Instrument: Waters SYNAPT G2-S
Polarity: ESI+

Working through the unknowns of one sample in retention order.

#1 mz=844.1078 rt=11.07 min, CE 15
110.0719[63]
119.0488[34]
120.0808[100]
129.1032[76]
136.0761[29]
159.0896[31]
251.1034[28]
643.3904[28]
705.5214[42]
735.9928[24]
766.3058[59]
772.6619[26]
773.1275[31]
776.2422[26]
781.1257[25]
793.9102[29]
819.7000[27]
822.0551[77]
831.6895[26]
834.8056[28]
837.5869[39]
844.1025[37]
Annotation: Fragments with one fitting formula: 129.1032 C6H13N2O+, 120.0808 C8H10N+. Formula: undetermined. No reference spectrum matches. The spectrum may be mixed.

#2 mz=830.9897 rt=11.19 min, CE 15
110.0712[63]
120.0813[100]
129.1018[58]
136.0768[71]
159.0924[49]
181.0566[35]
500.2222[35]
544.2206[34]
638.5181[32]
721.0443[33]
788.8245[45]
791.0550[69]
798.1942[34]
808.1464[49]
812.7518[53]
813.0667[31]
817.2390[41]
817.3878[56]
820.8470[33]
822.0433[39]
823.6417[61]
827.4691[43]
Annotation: Fragments with one fitting formula: 136.0768 C8H10NO+, 120.0813 C8H10N+. Formula: undetermined. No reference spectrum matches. The spectrum may be mixed.

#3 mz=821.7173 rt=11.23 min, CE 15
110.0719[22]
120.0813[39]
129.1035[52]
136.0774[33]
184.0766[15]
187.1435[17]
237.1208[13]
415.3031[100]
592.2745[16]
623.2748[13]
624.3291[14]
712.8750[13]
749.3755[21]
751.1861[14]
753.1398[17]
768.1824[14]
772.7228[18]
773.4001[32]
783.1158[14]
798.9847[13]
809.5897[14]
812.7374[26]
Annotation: Fragments with one fitting formula: 129.1035 C6H13N2O+, 120.0813 C8H10N+. Formula: undetermined. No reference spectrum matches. The spectrum may be mixed.

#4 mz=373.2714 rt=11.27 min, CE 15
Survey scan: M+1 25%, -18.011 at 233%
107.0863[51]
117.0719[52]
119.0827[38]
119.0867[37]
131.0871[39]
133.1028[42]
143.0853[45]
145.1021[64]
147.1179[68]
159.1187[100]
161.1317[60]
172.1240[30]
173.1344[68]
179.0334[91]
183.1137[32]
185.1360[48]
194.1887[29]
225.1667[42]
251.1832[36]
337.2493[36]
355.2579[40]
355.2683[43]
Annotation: The ion is C24H37O3+.

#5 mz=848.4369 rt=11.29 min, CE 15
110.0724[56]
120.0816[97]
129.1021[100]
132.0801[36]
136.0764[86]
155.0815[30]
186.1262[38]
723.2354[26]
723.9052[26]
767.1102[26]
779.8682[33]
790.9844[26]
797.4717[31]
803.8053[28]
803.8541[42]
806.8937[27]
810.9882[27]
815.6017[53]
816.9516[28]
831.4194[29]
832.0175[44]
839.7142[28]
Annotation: Fragments with one fitting formula: 120.0816 C8H10N+. Formula: undetermined. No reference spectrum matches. The spectrum may be mixed.

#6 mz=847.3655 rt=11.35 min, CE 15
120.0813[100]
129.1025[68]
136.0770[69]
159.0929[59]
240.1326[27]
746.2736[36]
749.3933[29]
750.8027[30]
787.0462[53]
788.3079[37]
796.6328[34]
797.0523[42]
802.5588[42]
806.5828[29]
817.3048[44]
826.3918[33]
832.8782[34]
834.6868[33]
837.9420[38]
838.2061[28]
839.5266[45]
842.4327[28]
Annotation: Fragments with one fitting formula: 136.0770 C8H10NO+, 120.0813 C8H10N+. Formula: undetermined. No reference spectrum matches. The spectrum may be mixed.

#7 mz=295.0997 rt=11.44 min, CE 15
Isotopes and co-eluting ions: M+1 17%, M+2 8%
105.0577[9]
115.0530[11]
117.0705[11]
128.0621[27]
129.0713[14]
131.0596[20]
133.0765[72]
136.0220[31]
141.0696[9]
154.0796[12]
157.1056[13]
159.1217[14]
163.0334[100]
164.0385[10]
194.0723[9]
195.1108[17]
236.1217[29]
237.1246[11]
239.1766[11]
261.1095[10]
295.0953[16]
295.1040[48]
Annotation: Fragments with one fitting formula: 129.0713 C10H9+, 117.0705 C9H9+. Formula: undetermined. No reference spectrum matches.

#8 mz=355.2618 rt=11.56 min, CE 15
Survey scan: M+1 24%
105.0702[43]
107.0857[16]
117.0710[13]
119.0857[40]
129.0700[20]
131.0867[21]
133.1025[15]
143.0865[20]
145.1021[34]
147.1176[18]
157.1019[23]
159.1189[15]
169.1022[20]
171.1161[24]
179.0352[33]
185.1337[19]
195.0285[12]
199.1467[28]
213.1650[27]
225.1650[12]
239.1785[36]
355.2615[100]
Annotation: Best ion formula, uncertain: C24H35O2+. Confidence 0.82.
Peak assignments: m/z 105.0702 C8H9+; m/z 107.0857 C8H11+; m/z 117.0710 C9H9+; m/z 119.0857 C9H11+; m/z 129.0700 C10H9+; m/z 131.0867 C10H11+; m/z 133.1025 C10H13+; m/z 143.0865 C11H11+; m/z 145.1021 C11H13+; m/z 147.1176 C11H15+; m/z 157.1019 C12H13+ loss of C12H22O2; m/z 169.1022 C13H13+ loss of C11H22O2; m/z 171.1161 C13H15+ loss of C11H20O2; m/z 185.1337 C14H17+ loss of C10H18O2; m/z 213.1650 C16H21+ loss of C8H14O2; m/z 225.1650 C17H21+ loss of C7H14O2; m/z 239.1785 C18H23+ loss of C6H12O2; m/z 355.2615 C24H35O2+ precursor
